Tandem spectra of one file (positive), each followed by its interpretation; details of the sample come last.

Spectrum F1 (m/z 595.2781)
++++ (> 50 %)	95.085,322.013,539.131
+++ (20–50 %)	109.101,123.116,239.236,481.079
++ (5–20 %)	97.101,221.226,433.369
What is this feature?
By mass alone: 123.116 C9H15+, 109.101 C8H13+, 97.101 C7H13+, 95.085 C7H11+. Retention 2177 s.

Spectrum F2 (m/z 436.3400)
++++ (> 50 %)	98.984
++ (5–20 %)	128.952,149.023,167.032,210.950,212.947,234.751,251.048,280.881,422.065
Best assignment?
Ion formula probably C26H46NO4+. Much of the strong signal is not assigned to this ion. Retention 2175 s.

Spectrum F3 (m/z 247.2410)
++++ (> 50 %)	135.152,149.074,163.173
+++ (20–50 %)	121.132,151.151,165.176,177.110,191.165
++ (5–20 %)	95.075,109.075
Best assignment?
Ion formula C18H31+; adduct and structure open. A better scan would help confirm this. Much of the strong signal is not assigned to this ion. Retention 2315 s.

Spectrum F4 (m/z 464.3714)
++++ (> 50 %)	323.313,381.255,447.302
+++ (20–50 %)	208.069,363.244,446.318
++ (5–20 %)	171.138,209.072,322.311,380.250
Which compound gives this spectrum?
Ion formula C28H50NO4+; adduct and structure open. A better scan would help confirm this. Much of the strong signal is not assigned to this ion. Retention 2170 s.

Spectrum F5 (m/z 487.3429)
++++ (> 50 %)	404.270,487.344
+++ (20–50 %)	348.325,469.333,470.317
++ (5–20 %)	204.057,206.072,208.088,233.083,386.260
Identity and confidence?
Neutral losses: NH3 to 470.317, H2O to 469.333. Tentative formulas, best first: C30H48ClN2O+ (100% of fragment height). Top candidate: [M+H]+ of C30H47ClN2O. Assuming C30H48ClN2O+: peaks explained: 470.317 C30H45ClNO+, 469.333 C30H46ClN2+, 404.270 C25H39ClNO+, 386.260 C25H37ClN+, 348.325 C23H42NO+, 233.083 C13H14ClN2+, 208.088 C12H15ClN+, 206.072 C12H13ClN+, 204.057 C12H11ClN+. Retention 2275 s.

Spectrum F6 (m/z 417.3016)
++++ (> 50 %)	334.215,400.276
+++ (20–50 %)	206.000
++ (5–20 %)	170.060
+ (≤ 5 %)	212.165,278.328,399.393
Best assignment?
Neutral losses: NH3 to 400.276. Tentative formulas, best first: C26H42ClN2+ (62% of fragment height). Retention 2320 s.

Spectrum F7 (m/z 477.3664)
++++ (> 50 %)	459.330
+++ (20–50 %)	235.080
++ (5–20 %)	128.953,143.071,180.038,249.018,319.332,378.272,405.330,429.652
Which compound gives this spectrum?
Ion formula probably C28H49N2O4+. A better scan would help confirm this. Retention 2328 s.

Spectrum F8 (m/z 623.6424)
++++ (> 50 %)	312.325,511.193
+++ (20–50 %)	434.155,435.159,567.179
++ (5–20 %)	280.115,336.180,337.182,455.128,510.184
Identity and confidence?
Ion formula probably C40H83N2O2+. A better scan would help confirm this. Retention 2184 s.

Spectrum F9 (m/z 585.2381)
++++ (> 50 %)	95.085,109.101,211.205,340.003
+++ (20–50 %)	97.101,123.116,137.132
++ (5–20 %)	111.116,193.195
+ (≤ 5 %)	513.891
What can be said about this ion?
By mass alone: 137.132 C10H17+, 123.116 C9H15+, 111.116 C8H15+, 109.101 C8H13+, 97.101 C7H13+, 95.085 C7H11+. Retention 2289 s.

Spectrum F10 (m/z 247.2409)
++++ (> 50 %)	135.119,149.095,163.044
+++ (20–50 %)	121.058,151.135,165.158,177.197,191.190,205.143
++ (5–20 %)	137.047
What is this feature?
Ion formula C18H31+; adduct and structure open. A better scan would help confirm this. Much of the strong signal is not assigned to this ion. Retention 2251 s.

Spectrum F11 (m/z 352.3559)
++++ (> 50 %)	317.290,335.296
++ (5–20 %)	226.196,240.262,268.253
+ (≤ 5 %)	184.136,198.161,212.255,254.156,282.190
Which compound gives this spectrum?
Ion formula probably C23H46NO+. A better scan would help confirm this. Much of the strong signal is not assigned to this ion. Retention 2260 s.

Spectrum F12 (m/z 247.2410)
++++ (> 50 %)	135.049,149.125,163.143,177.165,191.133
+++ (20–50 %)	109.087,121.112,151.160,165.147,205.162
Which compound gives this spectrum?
Ion formula C18H31+; adduct and structure open. A better scan would help confirm this. Much of the strong signal is not assigned to this ion. Retention 2190 s.

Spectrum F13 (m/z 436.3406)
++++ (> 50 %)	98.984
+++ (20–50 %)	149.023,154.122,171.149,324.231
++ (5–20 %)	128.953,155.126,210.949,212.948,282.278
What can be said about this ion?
Ion formula probably C26H46NO4+. A better scan would help confirm this. Retention 2303 s.

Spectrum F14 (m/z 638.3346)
++++ (> 50 %)	582.311 [C30H50NO6P2+ loss of C3H4O]
+++ (20–50 %)	620.576
++ (5–20 %)	313.384,553.122,581.410
+ (≤ 5 %)	460.549,531.834,550.282,595.811,608.555
What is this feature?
Ion formula probably C33H54NO7P2+. This ion alone may not settle the call. Estimated probability 0.89. Retention 2180 s.

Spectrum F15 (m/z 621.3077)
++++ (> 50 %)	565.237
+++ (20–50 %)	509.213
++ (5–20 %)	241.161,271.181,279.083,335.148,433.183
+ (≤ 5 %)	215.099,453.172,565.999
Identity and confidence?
Ion formula C33H51O7P2+; adduct and structure open. A better scan would help confirm this. Much of the strong signal is not assigned to this ion. Retention 2180 s.

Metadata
Sample origin: Mus musculus
Mass spectrometer: LTQ Orbitrap Velos
Study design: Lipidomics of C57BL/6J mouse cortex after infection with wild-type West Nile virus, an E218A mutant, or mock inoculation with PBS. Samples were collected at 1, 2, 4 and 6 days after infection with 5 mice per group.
This injection: strain: C57BL/6J; treatment: wild-type West Nile virus; material: brain cortex; extract: MPLEx chloroform/methanol, lipid phase; time: 4 days; method: LC-MS/MS lipidomics, positive mode, C18 150 mm
Study: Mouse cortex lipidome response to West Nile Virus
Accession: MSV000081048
